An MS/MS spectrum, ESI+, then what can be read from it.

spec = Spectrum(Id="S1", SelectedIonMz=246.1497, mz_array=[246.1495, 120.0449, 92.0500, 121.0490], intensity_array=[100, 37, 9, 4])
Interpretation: C15H20NO2+; most likely C15H19NO2 as [M+H]+. No structure assigned. Confidence 0.84. RT = 10.9 min

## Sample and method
Organism or sample type: Burkholderia
Mass spectrometer: impact
This injection: medium: LB; extract: ethyl acetate; time: 24 h; strain: Burkholderia multivorans CF-1
Dataset: Burkholderia trimethoprim LB
